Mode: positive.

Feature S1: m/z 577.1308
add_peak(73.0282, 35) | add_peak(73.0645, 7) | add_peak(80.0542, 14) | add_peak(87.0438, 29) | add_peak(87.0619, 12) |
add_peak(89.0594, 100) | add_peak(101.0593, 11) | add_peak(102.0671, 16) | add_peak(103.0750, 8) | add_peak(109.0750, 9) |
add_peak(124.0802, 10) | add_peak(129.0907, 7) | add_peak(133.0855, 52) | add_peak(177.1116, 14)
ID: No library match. Tentative formulas, best first: C30H25O12+ (76% of fragment height). Fragments with one fitting formula: 129.0907 C7H13O2+, 103.0750 C5H11O2+, 101.0593 C5H9O2+, 89.0594 C4H9O2+, 87.0438 C4H7O2+, 73.0645 C4H9O+, 73.0282 C3H5O2+. RT = 5.6 min

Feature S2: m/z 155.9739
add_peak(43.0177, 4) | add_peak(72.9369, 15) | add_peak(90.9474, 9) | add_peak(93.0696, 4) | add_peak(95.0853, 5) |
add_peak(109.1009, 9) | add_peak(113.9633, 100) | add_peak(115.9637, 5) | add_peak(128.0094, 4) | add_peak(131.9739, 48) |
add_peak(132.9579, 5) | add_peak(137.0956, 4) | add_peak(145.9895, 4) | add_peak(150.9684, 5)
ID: Reads as iron adduct ion (FeC4H6NO2+). (p = 0.97). RT = 5.5 min

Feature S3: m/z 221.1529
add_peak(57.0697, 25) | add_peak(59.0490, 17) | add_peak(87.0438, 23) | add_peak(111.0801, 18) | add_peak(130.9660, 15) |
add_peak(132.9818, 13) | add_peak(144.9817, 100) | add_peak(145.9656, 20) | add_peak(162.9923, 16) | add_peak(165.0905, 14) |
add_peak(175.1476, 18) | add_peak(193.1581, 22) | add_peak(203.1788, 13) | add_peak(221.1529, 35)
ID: Ion C14H21O2+, likely [M+H]+ of C14H20O2; structure open. (p = 0.90). RT = 5.6 min.
Annotated peaks: m/z 57.0697 C4H9+; m/z 59.0490 C3H7O+; m/z 87.0438 C4H7O2+; m/z 111.0801 C7H11O+; m/z 165.0905 C10H13O2+ (loss of C4H8); m/z 175.1476 C13H19+ (loss of CH2O2); m/z 193.1581 C13H21O+ (loss of CO); m/z 221.1529 precursor

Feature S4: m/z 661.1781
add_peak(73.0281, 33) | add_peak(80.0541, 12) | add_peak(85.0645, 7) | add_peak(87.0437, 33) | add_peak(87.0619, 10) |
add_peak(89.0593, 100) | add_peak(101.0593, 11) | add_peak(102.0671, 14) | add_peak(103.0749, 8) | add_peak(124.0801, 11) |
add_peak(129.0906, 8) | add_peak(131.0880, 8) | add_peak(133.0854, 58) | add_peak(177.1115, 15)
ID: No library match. Tentative formulas, best first: C24H37O21+ (76% of fragment height). Fragments with one fitting formula: 129.0906 C7H13O2+, 103.0749 C5H11O2+, 101.0593 C5H9O2+, 89.0593 C4H9O2+, 87.0437 C4H7O2+, 85.0645 C5H9O+, 73.0281 C3H5O2+. RT = 5.7 min

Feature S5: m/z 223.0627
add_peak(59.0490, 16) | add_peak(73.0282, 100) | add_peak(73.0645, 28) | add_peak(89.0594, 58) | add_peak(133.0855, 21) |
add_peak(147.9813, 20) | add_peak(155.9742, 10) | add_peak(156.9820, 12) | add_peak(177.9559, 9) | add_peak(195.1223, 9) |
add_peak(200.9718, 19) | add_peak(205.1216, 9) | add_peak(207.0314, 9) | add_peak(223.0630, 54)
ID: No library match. No formula scored well. Fragments with one fitting formula: 89.0594 C4H9O2+, 73.0645 C4H9O+, 73.0282 C3H5O2+, 59.0490 C3H7O+. RT = 5.7 min

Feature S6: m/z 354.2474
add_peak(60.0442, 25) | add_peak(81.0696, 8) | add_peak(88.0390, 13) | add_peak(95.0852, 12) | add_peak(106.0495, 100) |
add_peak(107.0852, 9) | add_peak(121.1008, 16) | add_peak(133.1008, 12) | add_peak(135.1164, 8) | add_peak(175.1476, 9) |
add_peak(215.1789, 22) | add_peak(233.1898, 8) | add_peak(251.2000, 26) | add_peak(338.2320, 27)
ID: Ion formula probably C16H36NO7+. A better scan would help confirm this. (p = 0.81). RT = 5.6 min.
Annotated peaks: m/z 81.0696 C6H9+; m/z 95.0852 C7H11+; m/z 107.0852 C8H11+; m/z 121.1008 C9H13+; m/z 135.1164 C10H15+; m/z 175.1476 C13H19+

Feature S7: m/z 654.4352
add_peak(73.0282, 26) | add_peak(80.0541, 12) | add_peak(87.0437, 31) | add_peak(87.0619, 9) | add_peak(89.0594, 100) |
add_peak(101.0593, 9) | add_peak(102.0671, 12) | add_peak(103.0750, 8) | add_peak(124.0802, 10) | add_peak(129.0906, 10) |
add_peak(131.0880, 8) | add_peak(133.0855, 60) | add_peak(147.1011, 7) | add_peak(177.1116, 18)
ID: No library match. No formula scored well. Fragments with one fitting formula: 147.1011 C7H15O3+, 129.0906 C7H13O2+, 103.0750 C5H11O2+, 101.0593 C5H9O2+, 89.0594 C4H9O2+, 87.0437 C4H7O2+, 73.0282 C3H5O2+. RT = 5.7 min

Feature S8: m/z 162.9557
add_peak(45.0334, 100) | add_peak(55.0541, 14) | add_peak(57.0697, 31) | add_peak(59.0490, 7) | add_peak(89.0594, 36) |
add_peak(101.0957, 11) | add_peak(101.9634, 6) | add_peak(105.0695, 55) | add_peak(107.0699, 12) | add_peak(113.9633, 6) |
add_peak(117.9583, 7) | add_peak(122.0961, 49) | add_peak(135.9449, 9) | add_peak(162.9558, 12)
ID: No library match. No formula scored well. RT = 5.5 min

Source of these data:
Organism or sample type: Archangium primigenium
Mass spectrometer: Orbitrap Fusion
Method: Orbitrap Fusion
Title: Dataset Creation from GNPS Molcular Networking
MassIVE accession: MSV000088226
